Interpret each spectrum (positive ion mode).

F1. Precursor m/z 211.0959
{"msms": [[55.0572, 5], [65.0422, 9], [67.9878, 7], [70.0685, 31], [72.9399, 44], [77.0379, 11, "C6H5+ (C5H10O4 lost)"], [77.0435, 11], [79.0570, 8], [91.0550, 100, "C7H7+ (C4H8O4 lost)"], [107.0480, 22], [115.0575, 5], [119.0499, 47, "C8H7O+ (C3H8O3 lost)"], [128.0622, 5], [129.0687, 5], [137.0610, 63, "C8H9O2+ (C3H6O2 lost)"], [138.1237, 15], [161.0959, 16], [193.0912, 18]]}
What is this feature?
Likely formula C11H14O4 ([M+H]+, ion C11H15O4+). Confidence 0.88. Retention 683 s.

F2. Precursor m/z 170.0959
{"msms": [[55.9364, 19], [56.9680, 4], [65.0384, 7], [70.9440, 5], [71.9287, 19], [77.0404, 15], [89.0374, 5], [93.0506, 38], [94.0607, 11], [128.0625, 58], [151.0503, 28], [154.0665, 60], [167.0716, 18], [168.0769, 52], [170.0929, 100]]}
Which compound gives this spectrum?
Small ions: 154.0665 C11H8N+, 65.0384 C5H5+. Retention 684 s.

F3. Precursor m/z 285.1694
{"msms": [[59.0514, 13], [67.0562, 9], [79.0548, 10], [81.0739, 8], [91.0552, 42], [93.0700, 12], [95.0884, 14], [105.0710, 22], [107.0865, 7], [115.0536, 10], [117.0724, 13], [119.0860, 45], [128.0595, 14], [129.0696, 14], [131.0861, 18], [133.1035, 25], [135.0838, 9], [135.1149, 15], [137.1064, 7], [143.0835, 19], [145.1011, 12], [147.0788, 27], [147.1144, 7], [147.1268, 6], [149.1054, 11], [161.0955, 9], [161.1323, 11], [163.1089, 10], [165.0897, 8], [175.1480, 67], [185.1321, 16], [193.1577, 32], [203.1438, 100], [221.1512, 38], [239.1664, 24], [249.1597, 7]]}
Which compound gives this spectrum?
Ranked ion formulas (unconfirmed): C15H25O5+ (56% of fragment height). The first would be C15H24O5 as [M+H]+. Under C15H25O5+: fragments: 203.1438 C14H19O+, 193.1577 C13H21O+, 185.1321 C14H17+, 175.1480 C13H19+, 161.1323 C12H17+, 145.1011 C11H13+, 131.0861 C10H11+, 129.0696 C10H9+, 119.0860 C9H11+, 115.0536 C9H7+, 107.0865 C8H11+, 105.0710 C8H9+, 93.0700 C7H9+, 91.0552 C7H7+, 79.0548 C6H7+. Retention 682 s.

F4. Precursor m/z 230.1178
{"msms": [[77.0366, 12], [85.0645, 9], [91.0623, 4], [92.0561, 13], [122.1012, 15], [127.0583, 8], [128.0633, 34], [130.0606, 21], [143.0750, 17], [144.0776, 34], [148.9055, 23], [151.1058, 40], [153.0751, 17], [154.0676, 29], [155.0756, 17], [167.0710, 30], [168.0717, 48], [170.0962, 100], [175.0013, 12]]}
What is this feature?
Likely formula C14H15NO2 ([M+H]+, ion C14H16NO2+). Some main peaks are unassigned, so the spectrum may be mixed. Retention 684 s.

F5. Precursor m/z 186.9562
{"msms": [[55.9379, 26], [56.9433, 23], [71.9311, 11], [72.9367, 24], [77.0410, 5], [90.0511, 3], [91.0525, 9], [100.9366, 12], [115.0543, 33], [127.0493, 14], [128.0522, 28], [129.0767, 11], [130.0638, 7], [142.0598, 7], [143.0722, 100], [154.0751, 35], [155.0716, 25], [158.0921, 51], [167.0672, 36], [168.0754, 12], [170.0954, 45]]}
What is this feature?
Unknown. Retention 680 s.

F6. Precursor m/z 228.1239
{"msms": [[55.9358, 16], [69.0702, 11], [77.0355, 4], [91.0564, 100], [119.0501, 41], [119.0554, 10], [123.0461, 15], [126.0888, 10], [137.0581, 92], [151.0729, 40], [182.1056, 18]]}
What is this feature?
Best ion formula, uncertain: C11H18NO4+. Some main peaks are unassigned, so the spectrum may be mixed. Retention 683 s.

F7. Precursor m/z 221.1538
{"msms": [[55.0553, 14, "C4H7+ (C10H14O2 lost)"], [55.0626, 14], [67.0584, 5], [69.0327, 5, "C4H5O+ (C10H16O lost)"], [84.9618, 22], [91.0529, 17], [93.0684, 12], [97.0655, 24, "C6H9O+ (C8H12O lost)"], [103.0509, 19], [105.0708, 100, "C8H9+ (C6H12O2 lost)"], [109.1034, 25], [115.0560, 7], [119.0853, 27, "C9H11+ (C5H10O2 lost)"], [129.0679, 14], [145.0982, 22], [148.9030, 7], [175.0014, 40], [175.1483, 73, "C13H19+ (CH2O2 lost)"], [204.9761, 26]]}
Best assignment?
Likely formula C14H20O2 ([M+H]+, ion C14H21O2+). Confidence 0.87. Retention 682 s.
Chance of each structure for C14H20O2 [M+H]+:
2-Phenylethyl hexanoate, CCCCCC(=O)OCCc1ccccc1: 14%
Oblongolide, CC1CCC2C(C=CC3COC(=O)C32C)C1: 5%
other: 81%

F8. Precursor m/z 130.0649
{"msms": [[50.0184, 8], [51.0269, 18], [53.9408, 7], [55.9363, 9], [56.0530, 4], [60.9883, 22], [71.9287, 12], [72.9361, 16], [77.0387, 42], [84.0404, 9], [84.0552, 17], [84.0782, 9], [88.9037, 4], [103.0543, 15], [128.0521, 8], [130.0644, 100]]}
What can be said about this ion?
Composition C9H8N+; not identified further. Retention 679 s.

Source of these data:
Source given for the study: vinegar
Mass spectrometer: Agilent 5977B,  TripleTOF5600
Material: commercial vinegar
Project: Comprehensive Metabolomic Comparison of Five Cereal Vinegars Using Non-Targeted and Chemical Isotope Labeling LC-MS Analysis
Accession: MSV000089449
